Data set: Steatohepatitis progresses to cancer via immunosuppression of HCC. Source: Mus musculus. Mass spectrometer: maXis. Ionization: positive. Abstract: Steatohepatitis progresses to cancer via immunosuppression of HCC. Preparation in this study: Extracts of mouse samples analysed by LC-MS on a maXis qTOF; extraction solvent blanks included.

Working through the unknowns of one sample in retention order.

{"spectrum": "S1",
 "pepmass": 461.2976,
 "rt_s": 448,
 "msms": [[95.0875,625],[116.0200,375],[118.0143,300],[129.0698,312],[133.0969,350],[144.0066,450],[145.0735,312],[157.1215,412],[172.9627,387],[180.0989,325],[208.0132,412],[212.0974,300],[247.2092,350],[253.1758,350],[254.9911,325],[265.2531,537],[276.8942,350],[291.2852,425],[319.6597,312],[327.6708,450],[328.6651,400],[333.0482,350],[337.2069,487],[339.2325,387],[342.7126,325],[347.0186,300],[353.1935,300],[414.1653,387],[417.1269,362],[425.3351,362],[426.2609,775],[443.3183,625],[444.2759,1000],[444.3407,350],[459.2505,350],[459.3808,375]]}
Best ion formula, uncertain: C29H42NaO3+. This ion alone may not settle the call.

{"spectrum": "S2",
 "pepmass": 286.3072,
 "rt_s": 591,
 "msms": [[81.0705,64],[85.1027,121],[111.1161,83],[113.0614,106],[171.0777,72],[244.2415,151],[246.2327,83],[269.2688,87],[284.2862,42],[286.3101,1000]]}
Best ion formula, uncertain: C18H40NO+. This scan alone may not settle the call.

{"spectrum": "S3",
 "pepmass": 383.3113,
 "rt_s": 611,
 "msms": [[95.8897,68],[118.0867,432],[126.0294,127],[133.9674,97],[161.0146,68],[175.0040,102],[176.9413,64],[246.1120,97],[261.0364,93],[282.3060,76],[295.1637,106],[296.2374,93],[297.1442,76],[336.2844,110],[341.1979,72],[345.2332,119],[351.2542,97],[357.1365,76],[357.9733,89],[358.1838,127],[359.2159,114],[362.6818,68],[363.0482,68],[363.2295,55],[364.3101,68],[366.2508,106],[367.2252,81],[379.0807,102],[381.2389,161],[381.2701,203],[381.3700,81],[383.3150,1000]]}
Best ion formula, uncertain: C23H43O4+. This scan alone may not settle the call.

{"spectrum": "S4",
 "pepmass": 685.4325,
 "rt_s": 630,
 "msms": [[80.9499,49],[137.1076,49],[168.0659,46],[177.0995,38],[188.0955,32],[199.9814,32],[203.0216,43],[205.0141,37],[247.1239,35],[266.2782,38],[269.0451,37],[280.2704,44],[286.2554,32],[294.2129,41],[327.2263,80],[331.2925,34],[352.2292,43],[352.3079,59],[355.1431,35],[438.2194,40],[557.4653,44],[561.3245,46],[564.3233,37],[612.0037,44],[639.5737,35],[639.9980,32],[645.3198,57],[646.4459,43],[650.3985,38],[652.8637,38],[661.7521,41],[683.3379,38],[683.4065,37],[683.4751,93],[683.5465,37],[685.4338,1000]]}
Ion formula C42H63NaO4P+; adduct and structure open. This ion alone may not settle the call.

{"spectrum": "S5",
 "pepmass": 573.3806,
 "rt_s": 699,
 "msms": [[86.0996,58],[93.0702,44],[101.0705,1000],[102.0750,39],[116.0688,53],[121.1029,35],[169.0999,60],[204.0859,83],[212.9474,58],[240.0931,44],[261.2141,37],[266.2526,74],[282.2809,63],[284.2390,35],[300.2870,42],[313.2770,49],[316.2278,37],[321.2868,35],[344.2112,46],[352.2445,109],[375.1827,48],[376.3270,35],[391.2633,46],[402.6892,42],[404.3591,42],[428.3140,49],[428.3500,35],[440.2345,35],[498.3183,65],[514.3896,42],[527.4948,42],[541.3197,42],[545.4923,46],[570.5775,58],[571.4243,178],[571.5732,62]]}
Low-mass fragments fit 116.0688 C5H10NO2+, 101.0705 C4H9N2O+.

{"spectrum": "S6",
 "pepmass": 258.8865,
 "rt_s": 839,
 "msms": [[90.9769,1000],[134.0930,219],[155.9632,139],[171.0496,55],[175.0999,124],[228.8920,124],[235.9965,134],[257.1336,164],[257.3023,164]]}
Reads as inorganic or metal-containing ion. This scan alone may not settle the call.

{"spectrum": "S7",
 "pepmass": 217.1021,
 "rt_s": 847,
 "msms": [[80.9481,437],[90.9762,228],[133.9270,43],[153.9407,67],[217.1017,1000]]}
Reads as inorganic or metal-containing ion. This scan alone may not settle the call.

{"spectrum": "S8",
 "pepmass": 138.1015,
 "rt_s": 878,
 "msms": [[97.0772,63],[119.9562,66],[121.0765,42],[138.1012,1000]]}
Best ion formula, uncertain: C7H12N3+.
Peak formulas, by exact mass: 138.1012 = precursor; 121.0765 = C7H9N2+; 97.0772 = C5H9N2+

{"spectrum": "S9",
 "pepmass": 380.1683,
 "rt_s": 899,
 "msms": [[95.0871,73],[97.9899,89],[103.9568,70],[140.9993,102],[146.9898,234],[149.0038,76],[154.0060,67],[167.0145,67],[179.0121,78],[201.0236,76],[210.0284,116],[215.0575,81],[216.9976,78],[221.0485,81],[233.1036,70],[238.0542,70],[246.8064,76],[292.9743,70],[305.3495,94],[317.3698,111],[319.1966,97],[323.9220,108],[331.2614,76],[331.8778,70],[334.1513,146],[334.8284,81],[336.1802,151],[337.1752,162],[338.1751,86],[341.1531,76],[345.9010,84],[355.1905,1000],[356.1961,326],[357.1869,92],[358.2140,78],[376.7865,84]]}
Mass differences fit CO2 to 336.1802. Low-mass fragments fit 95.0871 C7H11+.

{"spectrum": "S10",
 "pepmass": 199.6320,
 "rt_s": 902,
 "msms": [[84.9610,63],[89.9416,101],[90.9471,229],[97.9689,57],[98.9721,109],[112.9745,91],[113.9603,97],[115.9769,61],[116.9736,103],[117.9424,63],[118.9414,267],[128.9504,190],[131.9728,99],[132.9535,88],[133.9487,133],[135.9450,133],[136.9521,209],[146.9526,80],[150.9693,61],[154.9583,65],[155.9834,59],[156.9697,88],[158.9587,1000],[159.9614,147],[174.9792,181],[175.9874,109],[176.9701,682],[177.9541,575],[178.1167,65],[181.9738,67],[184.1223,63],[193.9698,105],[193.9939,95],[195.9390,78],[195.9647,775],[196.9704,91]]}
Reads as inorganic or metal-containing ion. This scan alone may not settle the call.
